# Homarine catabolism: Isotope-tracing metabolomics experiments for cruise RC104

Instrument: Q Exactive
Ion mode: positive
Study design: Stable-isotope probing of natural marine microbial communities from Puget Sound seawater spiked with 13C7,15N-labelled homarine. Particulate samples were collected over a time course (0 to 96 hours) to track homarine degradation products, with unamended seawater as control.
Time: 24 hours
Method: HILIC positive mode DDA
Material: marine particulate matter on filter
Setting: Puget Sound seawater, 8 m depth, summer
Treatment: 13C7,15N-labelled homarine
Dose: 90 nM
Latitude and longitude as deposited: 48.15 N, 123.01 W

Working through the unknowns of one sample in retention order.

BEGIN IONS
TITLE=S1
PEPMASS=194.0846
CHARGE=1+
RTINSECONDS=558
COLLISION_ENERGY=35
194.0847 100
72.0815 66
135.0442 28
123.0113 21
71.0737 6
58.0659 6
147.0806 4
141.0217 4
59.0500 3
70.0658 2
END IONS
Tentative composition C7H16NO3S+.
Annotated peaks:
  58.0659 = C3H8N+
  59.0500 = C3H7O+
  72.0815 = C4H10N+
  123.0113 = C3H7O3S+ (loss of C4H9N)
  194.0847 = C7H16NO3S+ precursor

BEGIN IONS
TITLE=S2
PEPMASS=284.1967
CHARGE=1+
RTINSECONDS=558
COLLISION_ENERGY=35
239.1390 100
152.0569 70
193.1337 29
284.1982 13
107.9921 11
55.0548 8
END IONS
Tentative composition C14H26N3O3+. A better scan would help confirm this.
Annotated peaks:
  55.0548 = C4H7+
  193.1337 = C11H17N2O+ (loss of C3H9NO2)
  239.1390 = C12H19N2O3+ (loss of C2H7N)
  284.1982 = C14H26N3O3+ precursor

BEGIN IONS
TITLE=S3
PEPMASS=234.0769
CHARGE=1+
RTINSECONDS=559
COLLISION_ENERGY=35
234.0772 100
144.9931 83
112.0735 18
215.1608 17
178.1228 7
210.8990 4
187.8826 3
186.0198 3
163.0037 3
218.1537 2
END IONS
[M+Na]+ of C7H17NO4S; best candidate, uncertain: C[N+](C)(CCO)CCCS(=O)(=O)[O-]. Class: Organic sulfonic acids and derivatives.
Annotated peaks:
  112.0735 = C4H11NNaO+
  144.9931 = C3H6NaO3S+ (loss of C4H11NO)
  234.0772 = C7H17NNaO4S+ precursor
Possible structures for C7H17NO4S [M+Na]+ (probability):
  C[N+](C)(CCO)CCCS(=O)(=O)[O-] (0.53)
  other (0.47)

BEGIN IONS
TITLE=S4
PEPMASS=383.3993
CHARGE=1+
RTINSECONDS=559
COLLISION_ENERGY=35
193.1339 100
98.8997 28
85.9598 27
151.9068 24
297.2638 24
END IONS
Ranked ion formulas (unconfirmed): C24H51N2O+, score 0.40.

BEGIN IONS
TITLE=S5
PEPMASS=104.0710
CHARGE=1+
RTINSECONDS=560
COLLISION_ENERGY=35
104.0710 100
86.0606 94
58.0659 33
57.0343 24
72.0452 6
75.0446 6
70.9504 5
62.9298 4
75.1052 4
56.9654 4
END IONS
[M+H]+ of C4H9NO2, probably 3-aminoisobutanoic acid, CC(CN)C(=O)O.
Annotated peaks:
  57.0343 = C3H5O+ (loss of CH5NO)
  58.0659 = C3H8N+ (loss of CH2O2)
  72.0452 = C3H6NO+ (loss of CH4O)
  75.0446 = C3H7O2+ (loss of CH3N)
  86.0606 = C4H8NO+ (loss of H2O)
  104.0710 = C4H10NO2+ precursor
Possible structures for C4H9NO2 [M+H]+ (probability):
  3-aminoisobutanoic acid, CC(CN)C(=O)O (0.79)
  other (0.21)

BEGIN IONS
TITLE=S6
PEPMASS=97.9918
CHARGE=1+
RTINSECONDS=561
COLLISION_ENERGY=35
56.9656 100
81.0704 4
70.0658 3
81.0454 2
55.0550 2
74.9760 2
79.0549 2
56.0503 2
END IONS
Likely inorganic or metal-containing ion.

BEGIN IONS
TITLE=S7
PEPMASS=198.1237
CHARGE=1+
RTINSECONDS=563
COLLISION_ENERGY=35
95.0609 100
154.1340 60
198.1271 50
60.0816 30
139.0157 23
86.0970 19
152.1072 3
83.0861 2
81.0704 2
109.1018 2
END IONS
[M+H]+ of C9H15N3O2; best candidate, uncertain: Hercynine, C[N+](C)(C)C(Cc1cnc[nH]1)C(=O)[O-]. Class: Carboxylic acids and derivatives.
Annotated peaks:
  60.0816 = C3H10N+
  86.0970 = C5H12N+
  95.0609 = C5H7N2+
  154.1340 = C8H16N3+ (loss of CO2)
Possible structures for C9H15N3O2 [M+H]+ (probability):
  Hercynine, C[N+](C)(C)C(Cc1cnc[nH]1)C(=O)[O-] (0.69)
  other (0.31)

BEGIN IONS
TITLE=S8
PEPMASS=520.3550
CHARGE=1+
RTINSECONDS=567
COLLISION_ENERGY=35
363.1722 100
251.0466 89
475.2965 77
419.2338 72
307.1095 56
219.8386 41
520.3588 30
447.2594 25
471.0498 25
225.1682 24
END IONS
Tentative composition C30H51NO4P+. A better scan would help confirm this.

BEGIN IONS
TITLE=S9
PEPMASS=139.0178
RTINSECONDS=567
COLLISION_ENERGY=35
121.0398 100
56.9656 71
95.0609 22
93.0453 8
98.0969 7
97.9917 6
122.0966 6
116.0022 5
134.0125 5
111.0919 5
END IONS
Likely calcium adduct ion: CaC4H7N2O+. A better scan would help confirm this.

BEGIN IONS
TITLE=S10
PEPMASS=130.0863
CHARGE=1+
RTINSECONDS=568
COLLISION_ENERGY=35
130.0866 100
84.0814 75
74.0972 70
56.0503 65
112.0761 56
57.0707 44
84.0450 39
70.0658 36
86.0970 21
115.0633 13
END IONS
Likely formula C6H11NO2 ([M+H]+, ion C6H12NO2+). A better scan would help confirm this. The spectrum may be mixed.
Annotated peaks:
  56.0503 = C3H6N+ (loss of C3H6O2)
  57.0707 = C4H9+ (loss of C2H3NO2)
  70.0658 = C4H8N+ (loss of C2H4O2)
  74.0972 = C4H12N+ (loss of C2O2)
  84.0450 = C4H6NO+ (loss of C2H6O)
  84.0814 = C5H10N+ (loss of CH2O2)
  86.0970 = C5H12N+ (loss of CO2)
  112.0761 = C6H10NO+ (loss of H2O)
  130.0866 = C6H12NO2+ precursor

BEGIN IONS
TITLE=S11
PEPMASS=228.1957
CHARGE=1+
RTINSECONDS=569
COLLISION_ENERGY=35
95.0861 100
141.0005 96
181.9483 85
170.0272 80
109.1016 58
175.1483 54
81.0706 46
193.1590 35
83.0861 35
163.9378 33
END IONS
Tentative composition C13H26NO2+. The spectrum may be mixed.
Annotated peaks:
  81.0706 = C6H9+
  83.0861 = C6H11+
  95.0861 = C7H11+
  109.1016 = C8H13+
  175.1483 = C13H19+ (loss of 2 H2O + NH3)
  193.1590 = C13H21O+ (loss of H2O + NH3)

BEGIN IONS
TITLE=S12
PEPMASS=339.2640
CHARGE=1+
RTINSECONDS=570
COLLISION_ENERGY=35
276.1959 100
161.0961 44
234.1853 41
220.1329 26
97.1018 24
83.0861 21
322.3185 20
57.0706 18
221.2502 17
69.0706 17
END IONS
Ranked ion formulas (unconfirmed): C19H35N2O3+, score 0.73. The first would be C19H34N2O3 as [M+H]+. Assuming C19H35N2O3+: peaks explained: 276.1959 C17H26NO2+, 234.1853 C15H24NO+, 161.0961 C11H13O+, 97.1018 C7H13+, 83.0861 C6H11+, 69.0706 C5H9+, 57.0706 C4H9+.

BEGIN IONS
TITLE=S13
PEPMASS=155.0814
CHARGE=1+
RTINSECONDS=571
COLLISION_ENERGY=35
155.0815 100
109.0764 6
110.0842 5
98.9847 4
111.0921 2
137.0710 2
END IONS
Likely formula C7H10N2O2 ([M+H]+, ion C7H11N2O2+).
Annotated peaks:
  109.0764 = C6H9N2+ (loss of CH2O2)
  111.0921 = C6H11N2+ (loss of CO2)
  137.0710 = C7H9N2O+ (loss of H2O)
  155.0815 = C7H11N2O2+ precursor
Possible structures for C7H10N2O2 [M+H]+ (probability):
  2-(3,5-dimethylimidazol-4-yl)acetic acid, Cc1ncn(C)c1CC(=O)O (0.10)
  other (0.90)

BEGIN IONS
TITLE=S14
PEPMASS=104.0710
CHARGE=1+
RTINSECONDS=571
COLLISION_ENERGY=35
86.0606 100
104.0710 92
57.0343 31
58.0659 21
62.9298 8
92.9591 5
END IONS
[M+H]+ of C4H9NO2, probably 3-aminoisobutanoic acid, CC(CN)C(=O)O.
Annotated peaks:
  57.0343 = C3H5O+ (loss of CH5NO)
  58.0659 = C3H8N+ (loss of CH2O2)
  86.0606 = C4H8NO+ (loss of H2O)
  104.0710 = C4H10NO2+ precursor
Possible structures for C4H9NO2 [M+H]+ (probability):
  3-aminoisobutanoic acid, CC(CN)C(=O)O (0.80)
  other (0.20)

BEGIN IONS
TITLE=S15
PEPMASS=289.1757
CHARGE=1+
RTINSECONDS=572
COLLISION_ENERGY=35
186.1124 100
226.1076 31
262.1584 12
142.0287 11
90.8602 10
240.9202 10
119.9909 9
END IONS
Tentative composition C13H25N2O5+.
Annotated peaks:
  186.1124 = C9H16NO3+
  226.1076 = C11H16NO4+ (loss of C2H9NO)

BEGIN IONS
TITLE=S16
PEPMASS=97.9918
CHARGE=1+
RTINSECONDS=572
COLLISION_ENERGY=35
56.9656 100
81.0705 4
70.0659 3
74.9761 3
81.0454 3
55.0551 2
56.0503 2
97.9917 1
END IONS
Likely inorganic or metal-containing ion.

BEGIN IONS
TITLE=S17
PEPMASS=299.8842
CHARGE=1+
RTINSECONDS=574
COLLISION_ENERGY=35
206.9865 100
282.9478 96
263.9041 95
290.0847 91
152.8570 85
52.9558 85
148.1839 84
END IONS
Likely inorganic or metal-containing ion.

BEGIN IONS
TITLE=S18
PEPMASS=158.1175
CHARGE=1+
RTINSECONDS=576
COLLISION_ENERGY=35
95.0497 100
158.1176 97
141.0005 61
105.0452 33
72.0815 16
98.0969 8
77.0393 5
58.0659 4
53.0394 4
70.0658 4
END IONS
Likely formula C8H15NO2 ([M+H]+, ion C8H16NO2+). The spectrum may be mixed.
Annotated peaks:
  53.0394 = C4H5+
  58.0659 = C3H8N+
  72.0815 = C4H10N+ (loss of C4H6O2)
  77.0393 = C6H5+ (loss of C2H11NO2)
  95.0497 = C6H7O+ (loss of C2H9NO)
  98.0969 = C6H12N+ (loss of C2H4O2)
  158.1176 = C8H16NO2+ precursor

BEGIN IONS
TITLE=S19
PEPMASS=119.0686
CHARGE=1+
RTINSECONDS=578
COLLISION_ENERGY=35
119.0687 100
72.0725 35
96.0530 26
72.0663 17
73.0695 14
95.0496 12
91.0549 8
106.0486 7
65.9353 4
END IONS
Tentative composition C8H8N+. What was isolated is the M+1 isotope of that ion.

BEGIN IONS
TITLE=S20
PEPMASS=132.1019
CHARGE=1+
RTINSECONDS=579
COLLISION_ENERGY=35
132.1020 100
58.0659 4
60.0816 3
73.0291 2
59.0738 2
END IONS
[M+H]+ of C6H13NO2; probably Beta-alanine betaine, C[N+](C)(C)CCC(=O)[O-] or a near isomer. Class: Organonitrogen compounds.
Annotated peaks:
  58.0659 = C3H8N+ dimethyliminium
  60.0816 = C3H10N+ protonated trimethylamine
  73.0291 = C3H5O2+ (loss of C3H9N)
  132.1020 = C6H14NO2+ precursor
Possible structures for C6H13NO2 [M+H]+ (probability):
  Beta-alanine betaine, C[N+](C)(C)CCC(=O)[O-] (0.76)
  other (0.24)

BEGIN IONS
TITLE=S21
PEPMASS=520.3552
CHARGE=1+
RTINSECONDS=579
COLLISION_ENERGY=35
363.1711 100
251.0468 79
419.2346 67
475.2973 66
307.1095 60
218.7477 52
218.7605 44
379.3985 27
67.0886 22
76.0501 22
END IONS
Tentative composition C30H51NO4P+. A better scan would help confirm this.

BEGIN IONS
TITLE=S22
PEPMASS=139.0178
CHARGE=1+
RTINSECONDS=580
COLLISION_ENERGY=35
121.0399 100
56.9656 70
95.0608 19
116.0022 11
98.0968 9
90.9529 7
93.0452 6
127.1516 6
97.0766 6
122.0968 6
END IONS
Likely calcium adduct ion: CaC4H7N2O+. A better scan would help confirm this.

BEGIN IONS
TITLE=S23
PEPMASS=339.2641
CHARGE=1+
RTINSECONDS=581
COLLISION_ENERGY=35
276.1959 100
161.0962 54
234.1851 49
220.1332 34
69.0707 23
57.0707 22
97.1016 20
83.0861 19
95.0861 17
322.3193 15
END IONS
Low-mass fragments fit 161.0962 C11H13O+, 97.1016 C7H13+, 95.0861 C7H11+, 83.0861 C6H11+.

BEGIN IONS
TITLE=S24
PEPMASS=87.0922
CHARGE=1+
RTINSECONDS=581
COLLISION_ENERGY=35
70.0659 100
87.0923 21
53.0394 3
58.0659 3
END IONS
Likely formula C4H10N2 ([M+H]+, ion C4H11N2+).
Annotated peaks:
  70.0659 = C4H8N+ (loss of NH3)
  87.0923 = C4H11N2+ precursor
Possible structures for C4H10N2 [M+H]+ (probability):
  2-methylprop-1-ene-1,1-diamine, CC(C)=C(N)N (0.11)
  1-imino-2-methylpropan-2-amine, CC(C)(N)C=N (0.04)
  but-3-ene-1,1-diamine, C=CCC(N)N (0.04)
  2-(methylideneamino)propan-2-amine, C=NC(C)(C)N (0.04)
  pyrrolidin-3-amine, NC1CCNC1 (0.03)
  other (0.74)

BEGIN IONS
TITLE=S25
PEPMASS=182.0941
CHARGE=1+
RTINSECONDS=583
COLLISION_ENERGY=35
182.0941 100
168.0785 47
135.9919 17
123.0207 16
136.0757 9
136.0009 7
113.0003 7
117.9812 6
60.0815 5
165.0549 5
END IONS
Mass differences fit C3H9N to 123.0207. Low-mass fragments fit 136.0757 C8H10NO+. The spectrum may be mixed.

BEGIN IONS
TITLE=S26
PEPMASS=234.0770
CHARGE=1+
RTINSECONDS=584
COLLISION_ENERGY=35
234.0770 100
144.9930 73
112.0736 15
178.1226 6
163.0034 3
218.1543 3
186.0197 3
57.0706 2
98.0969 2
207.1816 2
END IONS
[M+Na]+ of C7H17NO4S; best candidate, uncertain: C[N+](C)(CCO)CCCS(=O)(=O)[O-]. Class: Organic sulfonic acids and derivatives.
Annotated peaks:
  112.0736 = C4H11NNaO+
  144.9930 = C3H6NaO3S+ (loss of C4H11NO)
  163.0034 = C3H8NaO4S+ (loss of C4H9N)
  234.0770 = C7H17NNaO4S+ precursor
Possible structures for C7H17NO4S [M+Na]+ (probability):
  C[N+](C)(CCO)CCCS(=O)(=O)[O-] (0.54)
  other (0.46)

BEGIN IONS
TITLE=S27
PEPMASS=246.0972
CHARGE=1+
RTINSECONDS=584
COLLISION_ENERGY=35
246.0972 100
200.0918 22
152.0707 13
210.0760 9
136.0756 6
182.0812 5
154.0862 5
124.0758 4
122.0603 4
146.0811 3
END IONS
[M+H]+ of C10H15NO6; best candidate, uncertain: Mycosporine glycine, COC1=C(NCC(=O)O)CC(O)(CO)CC1=O. Class: Carboxylic acids and derivatives.
Annotated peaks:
  122.0603 = C7H8NO+
  124.0758 = C7H10NO+
  136.0756 = C8H10NO+
  146.0811 = C6H12NO3+
  152.0707 = C8H10NO2+ (loss of C2H6O4)
  154.0862 = C8H12NO2+ (loss of C2H4O4)
  182.0812 = C9H12NO3+ (loss of CH2O2 + H2O)
  200.0918 = C9H14NO4+ (loss of CH2O2)
  210.0760 = C10H12NO4+ (loss of 2 H2O)
  246.0972 = C10H16NO6+ precursor
Possible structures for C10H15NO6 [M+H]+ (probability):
  Mycosporine glycine, COC1=C(NCC(=O)O)CC(O)(CO)CC1=O (0.53)
  other (0.47)

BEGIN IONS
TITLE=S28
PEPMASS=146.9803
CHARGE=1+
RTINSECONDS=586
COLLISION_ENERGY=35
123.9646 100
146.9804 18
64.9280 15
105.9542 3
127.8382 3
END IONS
Likely magnesium adduct ion: MgC2H4N2O2Cl+.

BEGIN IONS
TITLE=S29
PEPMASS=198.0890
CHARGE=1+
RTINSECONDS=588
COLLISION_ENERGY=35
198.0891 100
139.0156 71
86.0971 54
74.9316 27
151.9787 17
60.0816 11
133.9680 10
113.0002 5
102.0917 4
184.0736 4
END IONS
Composition C6H17NO4P+; not identified further.
Annotated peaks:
  60.0816 = C3H10N+
  86.0971 = C5H12N+
  102.0917 = C5H12NO+ (loss of CH5O3P)
  113.0002 = CH6O4P+ (loss of C5H11N)
  139.0156 = C3H8O4P+ (loss of C3H9N)
  184.0736 = C5H15NO4P+ (loss of CH2)
  198.0891 = C6H17NO4P+ precursor
Possible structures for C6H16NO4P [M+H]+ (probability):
  2-[hydroxy(methoxy)phosphoryl]oxyethyl-trimethylazanium, COP(=O)([O-])OCC[N+](C)(C)C (0.24)
  other (0.76)

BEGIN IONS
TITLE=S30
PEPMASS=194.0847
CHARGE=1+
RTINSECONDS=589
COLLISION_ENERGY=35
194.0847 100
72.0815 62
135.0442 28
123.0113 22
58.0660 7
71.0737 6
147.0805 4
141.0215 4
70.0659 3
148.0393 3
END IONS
Tentative composition C7H16NO3S+.
Annotated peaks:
  58.0660 = C3H8N+
  70.0659 = C4H8N+
  72.0815 = C4H10N+
  123.0113 = C3H7O3S+ (loss of C4H9N)
  194.0847 = C7H16NO3S+ precursor

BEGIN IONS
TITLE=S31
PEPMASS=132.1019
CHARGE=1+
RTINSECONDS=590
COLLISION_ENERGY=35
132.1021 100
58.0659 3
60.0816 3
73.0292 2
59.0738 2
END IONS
[M+H]+ of C6H13NO2; probably Beta-alanine betaine, C[N+](C)(C)CCC(=O)[O-] or a near isomer. Class: Organonitrogen compounds.
Annotated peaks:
  58.0659 = C3H8N+ dimethyliminium
  60.0816 = C3H10N+ protonated trimethylamine
  73.0292 = C3H5O2+ (loss of C3H9N)
  132.1021 = C6H14NO2+ precursor
Possible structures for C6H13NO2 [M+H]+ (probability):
  Beta-alanine betaine, C[N+](C)(C)CCC(=O)[O-] (0.76)
  other (0.24)

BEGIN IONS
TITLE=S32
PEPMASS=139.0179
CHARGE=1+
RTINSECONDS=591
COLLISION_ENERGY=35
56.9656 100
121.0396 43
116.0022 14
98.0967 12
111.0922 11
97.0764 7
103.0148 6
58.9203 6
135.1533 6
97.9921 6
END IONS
Likely calcium adduct ion: CaC4H7N2O+.

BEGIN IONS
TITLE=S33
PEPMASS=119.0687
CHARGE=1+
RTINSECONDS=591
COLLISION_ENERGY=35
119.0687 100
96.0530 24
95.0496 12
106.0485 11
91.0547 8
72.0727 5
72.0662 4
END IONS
Tentative composition C8H8N+. What was isolated is the M+1 isotope of that ion.

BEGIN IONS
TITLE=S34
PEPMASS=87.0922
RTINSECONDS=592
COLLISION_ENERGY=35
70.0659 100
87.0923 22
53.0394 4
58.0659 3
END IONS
Likely formula C4H10N2 ([M+H]+, ion C4H11N2+).
Annotated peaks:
  70.0659 = C4H8N+ (loss of NH3)
  87.0923 = C4H11N2+ precursor
Possible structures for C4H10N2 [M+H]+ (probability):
  2-methylprop-1-ene-1,1-diamine, CC(C)=C(N)N (0.11)
  1-imino-2-methylpropan-2-amine, CC(C)(N)C=N (0.04)
  but-3-ene-1,1-diamine, C=CCC(N)N (0.04)
  2-(methylideneamino)propan-2-amine, C=NC(C)(C)N (0.04)
  pyrrolidin-3-amine, NC1CCNC1 (0.03)
  other (0.74)
